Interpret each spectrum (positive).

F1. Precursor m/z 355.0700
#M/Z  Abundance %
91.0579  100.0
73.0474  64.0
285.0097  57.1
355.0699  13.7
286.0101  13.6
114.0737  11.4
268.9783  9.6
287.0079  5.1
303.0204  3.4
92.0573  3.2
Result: Likely siloxane background ion. RT 653 s.

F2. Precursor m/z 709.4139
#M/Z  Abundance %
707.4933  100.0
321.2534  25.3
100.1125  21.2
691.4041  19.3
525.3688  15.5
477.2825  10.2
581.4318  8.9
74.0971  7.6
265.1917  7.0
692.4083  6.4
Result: Tentative composition C36H62NaO12+. A better scan would help confirm this. RT 634 s.

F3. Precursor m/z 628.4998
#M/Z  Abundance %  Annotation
89.0603  100.0  C4H9O2+
133.0861  48.0  C6H13O3+
177.1123  11.0  C8H17O4+
87.0446  5.4  C4H7O2+
74.0971  5.0
90.0636  3.8
134.0895  2.9
Result: [M+NH4]+ of C32H66O10; a weak lead is CCCCCCCCCCCCCCOCCOCCOCCOCCOCCOCCOCCOCCOCCO or something close to it. Class: Organooxygen compounds. RT 649 s.
Structure candidates for C32H66O10 [M+NH4]+, most likely first: CCCCCCCCCCCCCCOCCOCCOCCOCCOCCOCCOCCOCCOCCO (65%); other (35%)

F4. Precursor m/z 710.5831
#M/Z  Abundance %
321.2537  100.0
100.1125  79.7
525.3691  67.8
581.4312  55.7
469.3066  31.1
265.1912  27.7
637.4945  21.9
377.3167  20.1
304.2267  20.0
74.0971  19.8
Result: Low-mass fragments fit 100.1125 C6H14N+. No formula scored well. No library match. RT 636 s.

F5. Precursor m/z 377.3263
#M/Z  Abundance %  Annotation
89.0603  100.0
133.0861  33.1
195.1229  22.4  C8H19O5+
57.0706  7.0  C4H9+
71.0861  6.9  C5H11+
151.0968  6.5  C6H15O4+
107.0707  6.5  C4H11O3+
90.0637  4.1
177.1124  3.7
74.0970  3.6
Result: [M+H]+ of C21H44O5; a weak lead is 2-[2-[2-(2-tridecoxyethoxy)ethoxy]ethoxy]ethanol, CCCCCCCCCCCCCOCCOCCOCCOCCO or something close to it. Class: Organooxygen compounds. RT 641 s.
Structure candidates for C21H44O5 [M+H]+, most likely first: 2-[2-[2-(2-tridecoxyethoxy)ethoxy]ethoxy]ethanol, CCCCCCCCCCCCCOCCOCCOCCOCCO (57%); other (43%)

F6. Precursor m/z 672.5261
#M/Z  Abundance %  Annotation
89.0603  100.0  C4H9O2+
133.0861  49.8  C6H13O3+
177.1124  11.6  C8H17O4+
87.0446  7.6  C4H7O2+
74.0970  4.9
90.0636  3.8
134.0892  2.7
57.0706  2.1
Result: Likely CCCCCCCCCCCCCCOCCOCCOCCOCCOCCOCCOCCOCCOCCOCCO or a close isomer (C34H70O11, [M+NH4]+). Class: Organooxygen compounds. RT 647 s.
Structure candidates for C34H70O11 [M+NH4]+, most likely first: CCCCCCCCCCCCCCOCCOCCOCCOCCOCCOCCOCCOCCOCCOCCO (74%); other (26%)

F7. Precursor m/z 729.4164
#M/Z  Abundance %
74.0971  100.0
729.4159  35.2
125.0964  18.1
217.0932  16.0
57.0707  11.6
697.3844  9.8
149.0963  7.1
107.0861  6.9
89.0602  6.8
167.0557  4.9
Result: Low-mass fragments fit 149.0963 C10H13O+, 125.0964 C8H13O+, 107.0861 C8H11+, 89.0602 C4H9O2+. No formula scored well. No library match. RT 654 s.

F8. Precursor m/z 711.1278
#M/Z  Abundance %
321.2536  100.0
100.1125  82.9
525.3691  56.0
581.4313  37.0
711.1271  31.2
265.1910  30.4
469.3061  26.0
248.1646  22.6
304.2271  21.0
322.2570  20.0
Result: Low-mass fragments fit 100.1125 C6H14N+. No formula scored well. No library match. RT 634 s.

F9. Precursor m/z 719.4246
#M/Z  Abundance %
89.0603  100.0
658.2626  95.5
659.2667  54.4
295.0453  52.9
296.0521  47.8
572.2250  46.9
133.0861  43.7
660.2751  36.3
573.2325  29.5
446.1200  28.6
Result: Tentative composition C40H60N2NaO8+. This ion alone may not settle the call. RT 646 s.

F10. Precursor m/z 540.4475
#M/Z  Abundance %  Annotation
89.0602  100.0
133.0861  52.8
177.1123  10.9
327.2014  6.6  C14H31O8+
74.0971  5.7
90.0636  4.0
87.0446  2.9
134.0894  2.8
57.0706  2.2
Result: [M+NH4]+ of C28H58O8; a weak lead is CCCCCCCCCCCCCCOCCOCCOCCOCCOCCOCCOCCO or something close to it. Class: Organooxygen compounds. RT 650 s.
Structure candidates for C28H58O8 [M+NH4]+, most likely first: CCCCCCCCCCCCCCOCCOCCOCCOCCOCCOCCOCCO (60%); other (40%)

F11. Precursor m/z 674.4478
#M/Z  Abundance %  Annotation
125.0963  100.0  C8H13O+
149.0963  41.4  C10H13O+
107.0859  28.3  C8H11+
447.3105  27.7
265.1800  27.1  C16H25O3+
89.0602  21.5  C4H9O2+
247.1693  18.2  C16H23O2+
74.0971  16.4
407.2793  15.5  C24H39O5+
305.2112  12.8  C19H29O3+
Result: [M+NH4]+ of C35H60O11; a weak lead is Monensin B, COC(C(C)C(=O)O)C(C)C1OC2(CCC(C)(C3CCC(C)(C4OC(C5OC(O)(CO)C(C)CC5C)CC4C)O3)O2)CC(O)C1C or something close to it. Class: Fatty Acyls. RT 655 s.
Structure candidates for C35H60O11 [M+NH4]+, most likely first: Monensin B, COC(C(C)C(=O)O)C(C)C1OC2(CCC(C)(C3CCC(C)(C4OC(C5OC(O)(CO)C(C)CC5C)CC4C)O3)O2)CC(O)C1C (42%); CCC1(C2OC(C3OC(O)(CO)C(C)CC3C)CC2C)CCC(C2(C)CCC3(CC(O)C(C)C(C(C)C(O)C(C)C(=O)O)O3)O2)O1 (5%); other (53%)

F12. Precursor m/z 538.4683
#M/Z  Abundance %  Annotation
74.0970  100.0
73.0290  15.3  C3H5O2+
89.0603  14.4
57.0706  13.3  C4H9+
129.9877  6.8
133.0862  6.8
71.0861  5.7  C5H11+
90.9772  4.2
75.1005  4.0
85.1017  3.9
Result: Tentative composition C29H64NO7+. RT 645 s.

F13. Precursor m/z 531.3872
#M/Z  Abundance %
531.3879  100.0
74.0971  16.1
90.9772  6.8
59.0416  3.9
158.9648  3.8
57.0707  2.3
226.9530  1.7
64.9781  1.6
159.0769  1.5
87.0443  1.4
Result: Ion formula C27H56NaO8+; adduct and structure open. This ion alone may not settle the call. RT 644 s.

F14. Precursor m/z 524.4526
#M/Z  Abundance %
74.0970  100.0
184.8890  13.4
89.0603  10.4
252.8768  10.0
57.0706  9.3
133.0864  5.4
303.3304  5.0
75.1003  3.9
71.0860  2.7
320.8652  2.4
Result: Low-mass fragments fit 133.0864 C6H13O3+, 89.0603 C4H9O2+. No formula scored well. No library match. RT 631 s.

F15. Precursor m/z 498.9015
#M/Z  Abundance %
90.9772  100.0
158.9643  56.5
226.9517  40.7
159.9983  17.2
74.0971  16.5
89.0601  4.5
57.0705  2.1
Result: Reads as salt cluster ion (C7H3O10F6Na6+). RT 642 s.

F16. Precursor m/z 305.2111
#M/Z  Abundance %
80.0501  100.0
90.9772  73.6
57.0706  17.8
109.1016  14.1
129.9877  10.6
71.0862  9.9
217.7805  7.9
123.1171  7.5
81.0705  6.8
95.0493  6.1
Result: Likely formula C19H28O3 ([M+H]+, ion C19H29O3+). RT 640 s.

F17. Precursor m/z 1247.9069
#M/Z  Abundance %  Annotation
100.1125  100.0  C6H14N+
199.1442  97.9  C10H19N2O2+
224.1645  96.3  C13H22NO2+
156.1384  67.6  C9H18NO+
156.1020  52.7  C8H14NO2+
171.1494  44.6  C9H19N2O+
425.3130  41.7
128.1072  41.3  C7H14NO+
166.1227  39.5  C10H16NO+
298.2126  39.1  C15H28N3O3+
Result: Likely formula C64H115N11O12 ([M+NH4]+, ion C64H119N12O12+). Class: Peptidomimetics. RT 645 s.
Structure candidates for C64H115N11O12 [M+NH4]+, most likely first: CC=CCC(C)C(O)C1C(=O)NC(CC)C(=O)N(C)CC(=O)N(C)C(CC(C)C)C(=O)NC(C(C)C)C(=O)N(C)C(CC(C)C)C(=O)NC(C(C)C)C(=O)NC(C)C(=O)N(C)C(CC(C)C)C(=O)N(C)C(CC(C)C)C(=O)N(C)C(C(C)C)C(=O)N1C (19%); CC=CCC(C)C(O)C1C(=O)NC(CCC)C(=O)N(C)CC(=O)N(C)C(CC(C)C)C(=O)NC(CC(C)C)C(=O)N(C)C(CC(C)C)C(=O)NC(C)C(=O)NC(C)C(=O)N(C)C(CC(C)C)C(=O)N(C)C(CC(C)C)C(=O)N(C)C(C(C)C)C(=O)N1C (3%); other (78%)

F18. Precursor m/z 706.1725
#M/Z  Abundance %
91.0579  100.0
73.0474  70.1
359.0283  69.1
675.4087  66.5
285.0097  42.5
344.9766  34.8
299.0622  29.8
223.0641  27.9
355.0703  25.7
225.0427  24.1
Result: Likely siloxane background ion. RT 642 s.

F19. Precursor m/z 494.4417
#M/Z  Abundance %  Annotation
74.0970  100.0
57.0706  10.7  C4H9+
89.0602  10.6
73.0290  8.8  C3H5O2+
75.1003  4.0
133.0860  3.8
71.0862  3.1
85.1016  2.2
Result: Tentative composition C27H60NO6+. RT 645 s.

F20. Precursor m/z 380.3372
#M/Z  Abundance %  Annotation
89.0603  100.0
133.0861  32.0
57.0706  29.4  C4H9+
71.0862  24.3  C5H11+
195.1228  18.4  C8H19O5+
74.0971  17.3
85.1018  15.8  C6H13+
107.0708  5.9  C4H11O3+
219.0835  5.1
177.1126  4.6
Result: Likely 3,6,9,12-Tetraoxatetracosan-1-ol, CCCCCCCCCCCCOCCOCCOCCOCCO or a close isomer (C20H42O5, [M+NH4]+). Class: Organooxygen compounds. RT 633 s.
Structure candidates for C20H42O5 [M+NH4]+, most likely first: 3,6,9,12-Tetraoxatetracosan-1-ol, CCCCCCCCCCCCOCCOCCOCCOCCO (80%); 2-[2-[2-[2-(5-methylundecoxy)ethoxy]ethoxy]ethoxy]ethanol, CCCCCCC(C)CCCCOCCOCCOCCOCCO (5%); other (15%)

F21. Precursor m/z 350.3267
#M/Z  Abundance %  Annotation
89.0602  100.0
151.0966  59.8  C6H15O4+
95.0860  37.1  C7H11+
81.0704  33.4  C6H9+
109.1014  25.8  C8H13+
67.0550  22.8  C5H7+
69.0706  16.4  C5H9+
57.0706  13.7  C4H9+
335.2959  13.6
133.0861  13.6
Result: Tentative composition C19H44NO4+. RT 641 s.

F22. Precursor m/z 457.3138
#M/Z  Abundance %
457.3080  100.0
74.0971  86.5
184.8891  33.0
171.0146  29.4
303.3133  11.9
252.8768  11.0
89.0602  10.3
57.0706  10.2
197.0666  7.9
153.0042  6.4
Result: Low-mass fragments fit 89.0602 C4H9O2+. No formula scored well. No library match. RT 648 s.

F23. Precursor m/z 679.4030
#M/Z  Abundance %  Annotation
679.4024  100.0  C35H60NaO11+ precursor
661.3922  32.5  C35H58NaO10+ (loss of H2O)
461.2874  16.5  C25H42NaO6+
662.3962  10.8
479.2983  7.0  C25H44NaO7+
605.3652  6.5  C32H54NaO9+ (loss of C3H6O2)
501.3184  5.5  C28H46NaO6+
587.3513  3.8
462.2921  3.4
643.3812  3.4
Result: [M+Na]+ of C35H60O11; a weak lead is CCC1(C2OC(C3OC(O)(CO)C(C)CC3C)CC2C)CCC(C2(C)CCC3(CC(O)C(C)C(C(C)C(O)C(C)C(=O)O)O3)O2)O1 or something close to it. Class: Fatty Acyls. RT 636 s.
Structure candidates for C35H60O11 [M+Na]+, most likely first: CCC1(C2OC(C3OC(O)(CO)C(C)CC3C)CC2C)CCC(C2(C)CCC3(CC(O)C(C)C(C(C)C(O)C(C)C(=O)O)O3)O2)O1 (34%); CCC1(C2OC(C3OC(O)(CO)C(C)CC3C)CC2C)CCC(C2(C)CCC3(CC(O)C(C)C(C(C)C(O)CCC(=O)O)O3)O2)O1 (4%); CCC1(C2CCC(C)(C3OC(C4OC(O)(CO)C(C)CC4C)CC3C)O2)CCC2(CC(O)C(C)C(C(C)C(O)C(C)C(=O)O)O2)O1 (in silico) (4%); Monensin B, COC(C(C)C(=O)O)C(C)C1OC2(CCC(C)(C3CCC(C)(C4OC(C5OC(O)(CO)C(C)CC5C)CC4C)O3)O2)CC(O)C1C (4%); other (54%)

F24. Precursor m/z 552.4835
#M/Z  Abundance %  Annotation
74.0971  100.0
355.0699  11.8
91.0579  11.1
285.0097  10.4
299.0619  9.9
225.0430  9.8
223.0639  9.6
73.0475  8.7
57.0706  7.2  C4H9+
75.1004  3.5
Result: Tentative composition C30H66NO7+. This spectrum alone may not be enough to confirm it. RT 652 s.

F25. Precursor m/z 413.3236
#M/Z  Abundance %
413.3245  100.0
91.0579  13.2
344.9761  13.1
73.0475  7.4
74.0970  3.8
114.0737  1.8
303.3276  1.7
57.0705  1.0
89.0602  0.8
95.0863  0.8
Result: Ion formula C22H46NaO5+; adduct and structure open. This ion alone may not settle the call. RT 653 s.

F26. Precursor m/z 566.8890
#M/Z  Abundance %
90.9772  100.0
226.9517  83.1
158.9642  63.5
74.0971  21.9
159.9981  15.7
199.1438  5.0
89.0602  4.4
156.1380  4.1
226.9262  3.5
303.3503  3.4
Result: Likely inorganic or metal-containing ion. RT 642 s.

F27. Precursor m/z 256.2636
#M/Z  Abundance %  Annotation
256.2635  100.0  C16H34NO+ precursor
88.0762  17.6  C4H10NO+
102.0918  9.6  C5H12NO+
57.0706  8.9  C4H9+
71.0862  4.3  C5H11+
74.0607  4.3  C3H8NO+
116.1073  3.0  C6H14NO+
69.0706  2.2  C5H9+
83.0860  1.7  C6H11+
85.1018  1.7  C6H13+
Result: Likely Palmitamide, CCCCCCCCCCCCCCCC(N)=O or a close isomer (C16H33NO, [M+H]+). Class: Fatty Acyls. RT 647 s.
Structure candidates for C16H33NO [M+H]+, most likely first: Palmitamide, CCCCCCCCCCCCCCCC(N)=O (88%); other (12%)

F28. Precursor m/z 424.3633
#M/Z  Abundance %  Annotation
89.0603  100.0
133.0861  40.5
57.0706  30.7  C4H9+
71.0862  27.9  C5H11+
85.1018  17.8  C6H13+
74.0971  15.9
239.1484  8.7  C10H23O6+
100.1124  7.0
177.1116  5.1
90.0635  3.8
Result: [M+NH4]+ of C22H46O6; a weak lead is Laureth-5, CCCCCCCCCCCCOCCOCCOCCOCCOCCO or something close to it. Class: Organooxygen compounds. RT 632 s.
Structure candidates for C22H46O6 [M+NH4]+, most likely first: Laureth-5, CCCCCCCCCCCCOCCOCCOCCOCCOCCO (68%); CCCCCC(C)CCCCCOCCOCCOCCOCCOCCO (7%); CCCCCCCCC(C)CCOCCOCCOCCOCCOCCO (6%); CCCCCCC(C)CCCCOCCOCCOCCOCCOCCO (3%); other (16%)

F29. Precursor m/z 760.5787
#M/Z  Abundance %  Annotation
89.0603  100.0  C4H9O2+
133.0861  46.0  C6H13O3+
87.0446  10.2  C4H7O2+
177.1125  8.8  C8H17O4+
74.0971  8.3
90.9775  4.3
90.0635  3.9
623.9073  3.6
226.9514  2.5
134.0895  2.5
Result: [M+NH4]+ of C38H78O13; a weak lead is CCCCCCCCCCCCCCOCCOCCOCCOCCOCCOCCOCCOCCOCCOCCOCCOCCO or something close to it. Class: Organooxygen compounds. RT 647 s.
Structure candidates for C38H78O13 [M+NH4]+, most likely first: CCCCCCCCCCCCCCOCCOCCOCCOCCOCCOCCOCCOCCOCCOCCOCCOCCO (62%); other (38%)

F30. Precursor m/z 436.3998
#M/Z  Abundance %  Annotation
74.0971  100.0
89.0603  21.3
133.0860  10.9
57.0707  10.5  C4H9+
239.1487  3.9
75.1004  3.8
303.3131  2.3
Result: Tentative composition C24H54NO5+. Class: Organooxygen compounds. RT 656 s.

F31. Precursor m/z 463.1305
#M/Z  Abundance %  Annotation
74.0971  100.0  C4H12N+
299.0617  19.6  C16H13NO3S+•
225.0421  18.7
90.9773  18.1
223.0634  12.8
57.0707  10.7  C4H9+
89.0604  8.6
329.2073  7.0
167.0555  6.4
300.0628  6.1
Result: Tentative composition C23H22F3N2O3S+. A better scan would help confirm this. RT 636 s.

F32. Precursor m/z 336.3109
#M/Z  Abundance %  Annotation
89.0603  100.0
57.0706  56.6  C4H9+
69.0706  44.1  C5H9+
71.0861  43.7  C5H11+
95.0859  35.2  C7H11+
83.0861  34.4  C6H11+
144.0810  29.0
151.0968  28.8  C6H15O4+
81.0704  27.7  C6H9+
93.0703  26.8  C7H9+
Result: Likely Triethylene Glycol Monododecyl Ether, CCCCCCCCCCCCOCCOCCOCCO or a close isomer (C18H38O4, [M+NH4]+). Class: Organooxygen compounds. A better scan would help confirm this. RT 633 s.
Structure candidates for C18H38O4 [M+NH4]+, most likely first: Triethylene Glycol Monododecyl Ether, CCCCCCCCCCCCOCCOCCOCCO (73%); 2-[2-[2-(10-methylundecoxy)ethoxy]ethoxy]ethanol, CC(C)CCCCCCCCCOCCOCCOCCO (3%); other (24%)

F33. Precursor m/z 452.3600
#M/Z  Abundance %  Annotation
74.0971  100.0
89.0603  30.3  C4H9O2+
73.0291  18.8  C3H5O2+
57.0706  18.8  C4H9+
133.0860  12.8  C6H13O3+
71.0862  8.1  C5H11+
75.1004  8.0
85.1017  5.8  C6H13+
239.1501  4.5  C10H23O6+
177.1121  2.6
Result: Tentative composition C23H50NO7+. RT 648 s.

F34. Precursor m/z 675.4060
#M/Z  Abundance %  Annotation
125.0964  100.0  C8H13O+
675.4078  93.2  C36H60NaO10+ precursor
89.0603  58.5
149.0962  50.6  C10H13O+
74.0971  49.8
107.0860  28.9  C8H11+
447.3109  27.9  C27H43O5+
265.1803  26.5  C16H25O3+
247.1693  21.8  C16H23O2+
133.0862  21.1
Result: Tentative composition C36H60NaO10+. A better scan would help confirm this. RT 654 s.

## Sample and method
Instrument: Q Exactive HF
Preparation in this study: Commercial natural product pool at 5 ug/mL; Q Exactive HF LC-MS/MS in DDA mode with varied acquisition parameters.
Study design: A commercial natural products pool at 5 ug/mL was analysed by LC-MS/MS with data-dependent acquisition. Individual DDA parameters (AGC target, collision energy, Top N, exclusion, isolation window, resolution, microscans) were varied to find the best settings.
Sample: dose: 5 ug/mL; material: commercial natural products pool; method: DDA, isolation window setting 4
Study: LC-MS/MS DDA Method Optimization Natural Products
